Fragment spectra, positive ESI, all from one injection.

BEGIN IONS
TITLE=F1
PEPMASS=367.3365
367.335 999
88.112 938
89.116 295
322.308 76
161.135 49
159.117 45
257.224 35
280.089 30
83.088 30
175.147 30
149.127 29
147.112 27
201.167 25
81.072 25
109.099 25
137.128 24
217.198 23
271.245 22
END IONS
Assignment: Tentative composition C27H43+. This ion alone may not settle the call. RT 5.4 min.

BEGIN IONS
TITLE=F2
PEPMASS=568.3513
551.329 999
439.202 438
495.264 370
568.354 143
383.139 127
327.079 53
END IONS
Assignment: Ion C34H51NO4P+, likely [M+NH4]+ of C34H47O4P; structure open. Estimated probability 0.90. RT 5.7 min.
Peak assignments: 568.354 C34H51NO4P+ precursor; 551.329 C34H48O4P+; 495.264 C30H40O4P+; 439.202 C26H32O4P+; 383.139 C22H24O4P+; 327.079 C18H16O4P+
Candidates for C34H47O4P [M+NH4]+, with the chance of each: bis(2,4-ditert-butylphenyl) phenyl phosphate, CC(C)(C)c1ccc(OP(=O)(Oc2ccccc2)Oc2ccc(C(C)(C)C)cc2C(C)(C)C)c(C(C)(C)C)c1 (22%); CC(C)(C)c1ccc(OP(=O)(Oc2ccc(C(C)(C)C)cc2)Oc2ccc(C(C)(C)C)cc2C(C)(C)C)cc1 (in silico) (12%); none of these (66%)

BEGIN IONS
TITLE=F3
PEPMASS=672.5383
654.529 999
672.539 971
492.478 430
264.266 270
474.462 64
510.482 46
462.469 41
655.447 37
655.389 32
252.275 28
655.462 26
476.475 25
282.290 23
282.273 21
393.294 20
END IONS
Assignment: Likely the lipid HexCer 32:1;O2 (C38H73NO8, [M+H]+). Estimated probability 0.79. RT 5.5 min.
Peak assignments: 672.539 C38H74NO8+ precursor; 654.529 C38H72NO7+; 492.478 C32H62NO2+; 474.462 C32H60NO+; 264.266 C18H34N+

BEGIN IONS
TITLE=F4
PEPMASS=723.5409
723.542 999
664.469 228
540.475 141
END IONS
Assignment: A weak lead: SM 34:2;O2, C39H77N2O6P, [M+Na]+. Estimated probability 0.56. RT 5.5 min.
Peak assignments: 723.542 C39H77N2NaO6P+ precursor; 664.469 C36H68NNaO6P+

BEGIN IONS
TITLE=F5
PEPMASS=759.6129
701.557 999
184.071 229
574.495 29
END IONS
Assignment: Tentative composition C44H85N2NaO4P+. This scan alone may not settle the call. Estimated probability 0.69. RT 5.4 min.
Peak assignments: 701.557 C42H79NaO4P+

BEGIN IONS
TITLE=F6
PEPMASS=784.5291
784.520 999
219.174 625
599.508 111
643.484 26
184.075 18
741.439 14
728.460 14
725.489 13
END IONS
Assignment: Ion C48H70N3O6+, likely [M+H]+ of C48H69N3O6; structure open. Estimated probability 0.72. RT 5.7 min.
Peak assignments: 784.520 C48H70N3O6+ precursor; 599.508 C42H65NO+•; 219.174 C15H23O+
Candidates for C48H69N3O6 [M+H]+, with the chance of each: Irganox 3114, CC(C)(C)c1cc(Cn2c(=O)n(Cc3cc(C(C)(C)C)c(O)c(C(C)(C)C)c3)c(=O)n(Cc3cc(C(C)(C)C)c(O)c(C(C)(C)C)c3)c2=O)cc(C(C)(C)C)c1O (30%); none of these (70%)

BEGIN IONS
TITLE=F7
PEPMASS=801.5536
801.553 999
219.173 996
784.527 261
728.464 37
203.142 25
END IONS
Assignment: Tentatively Irganox 3114, CC(C)(C)c1cc(Cn2c(=O)n(Cc3cc(C(C)(C)C)c(O)c(C(C)(C)C)c3)c(=O)n(Cc3cc(C(C)(C)C)c(O)c(C(C)(C)C)c3)c2=O)cc(C(C)(C)C)c1O (C48H69N3O6, [M+NH4]+). Class: Benzene and substituted derivatives. Estimated probability 0.65. RT 5.5 min.
Peak assignments: 801.553 C48H73N4O6+ precursor; 784.527 C48H70N3O6+; 219.173 C15H23O+
Candidates for C48H69N3O6 [M+NH4]+, with the chance of each: Irganox 3114, CC(C)(C)c1cc(Cn2c(=O)n(Cc3cc(C(C)(C)C)c(O)c(C(C)(C)C)c3)c(=O)n(Cc3cc(C(C)(C)C)c(O)c(C(C)(C)C)c3)c2=O)cc(C(C)(C)C)c1O (65%); none of these (35%)

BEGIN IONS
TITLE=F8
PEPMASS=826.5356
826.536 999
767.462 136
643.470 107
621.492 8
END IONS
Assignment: Ion C46H78NNaO8P+, likely [M+Na]+ of C46H78NO8P; structure open. Class: Glycerophospholipids. Estimated probability 0.82. RT 5.7 min.
Peak assignments: 826.536 C46H78NNaO8P+ precursor; 767.462 C43H69NaO8P+

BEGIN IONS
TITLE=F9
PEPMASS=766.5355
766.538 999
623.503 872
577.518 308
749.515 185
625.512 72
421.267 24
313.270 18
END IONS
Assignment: Tentative composition C43H77NO8P+. Estimated probability 0.65. RT 5.7 min.
Peak assignments: 766.538 C43H77NO8P+ precursor; 577.518 C37H69O4+

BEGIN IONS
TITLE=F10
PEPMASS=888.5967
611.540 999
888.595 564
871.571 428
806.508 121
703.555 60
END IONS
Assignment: Tentative composition C47H87NO12P+. Estimated probability 0.82. RT 5.7 min.
Peak assignments: 888.595 C47H87NO12P+ precursor; 871.571 C47H84O12P+; 806.508 C45H75O10P+•

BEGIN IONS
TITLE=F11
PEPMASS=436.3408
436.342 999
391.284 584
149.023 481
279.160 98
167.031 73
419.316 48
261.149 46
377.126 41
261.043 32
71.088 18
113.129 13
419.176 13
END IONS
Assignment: Tentatively Diisononyl phthalate, CC(C)CCCCCCOC(=O)c1ccccc1C(=O)OCCCCCCC(C)C or a related isomer (C26H42O4, [M+NH4]+). This scan alone may not settle the call. Estimated probability 0.52. RT 5.4 min.
Peak assignments: 436.342 C26H46NO4+ precursor; 419.316 C26H43O4+; 391.284 C24H39O4+; 149.023 C8H5O3+
Candidates for C26H42O4 [M+NH4]+, with the chance of each: Diisononyl phthalate, CC(C)CCCCCCOC(=O)c1ccccc1C(=O)OCCCCCCC(C)C (23%); Dinonyl phthalate, CCCCCCCCCOC(=O)c1ccccc1C(=O)OCCCCCCCCC (5%); Octyl decyl phthalate, CCCCCCCCCCOC(=O)c1ccccc1C(=O)OCCCCCCCC (5%); bis(2-ethylheptyl) benzene-1,2-dicarboxylate, CCCCCC(CC)COC(=O)c1ccccc1C(=O)OCC(CC)CCCCC (3%); 2-octadecoxycarbonylbenzoic acid, CCCCCCCCCCCCCCCCCCOC(=O)c1ccccc1C(=O)O (3%); none of these (61%)

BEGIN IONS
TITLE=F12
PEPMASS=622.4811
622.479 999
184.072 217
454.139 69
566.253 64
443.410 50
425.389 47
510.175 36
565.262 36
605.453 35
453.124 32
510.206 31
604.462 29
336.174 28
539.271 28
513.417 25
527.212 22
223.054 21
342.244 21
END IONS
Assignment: Likely the lipid PC O-25:0 (C33H68NO7P, [M+H]+). RT 5.5 min.

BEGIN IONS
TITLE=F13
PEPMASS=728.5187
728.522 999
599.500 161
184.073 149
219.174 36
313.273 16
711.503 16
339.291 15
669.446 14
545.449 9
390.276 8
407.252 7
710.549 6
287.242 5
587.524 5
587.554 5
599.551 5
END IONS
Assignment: Tentative composition C40H75NO8P+. Estimated probability 0.65. RT 5.7 min.
Peak assignments: 728.522 C40H75NO8P+ precursor; 669.446 C37H66O8P+; 599.500 C39H67O4+; 407.252 C20H40O6P+; 313.273 C19H37O3+; 219.174 C15H23O+; 184.073 C5H15NO4P+

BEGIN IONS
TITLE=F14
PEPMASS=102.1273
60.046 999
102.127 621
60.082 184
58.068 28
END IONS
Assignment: Tentative composition C6H16N+. RT 5.4 min.

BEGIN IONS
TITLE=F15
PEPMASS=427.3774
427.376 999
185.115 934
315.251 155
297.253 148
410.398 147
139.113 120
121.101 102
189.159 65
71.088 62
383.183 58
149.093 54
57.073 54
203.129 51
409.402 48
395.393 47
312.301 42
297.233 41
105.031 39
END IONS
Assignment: The ion is C26H51O4+. This scan alone may not settle the call. RT 5.6 min.

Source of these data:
Species: Mus musculus
Time: 24 weeks of age
Material: sciatic nerve
Treatment: control diet
Strain: C57BL/6
Title: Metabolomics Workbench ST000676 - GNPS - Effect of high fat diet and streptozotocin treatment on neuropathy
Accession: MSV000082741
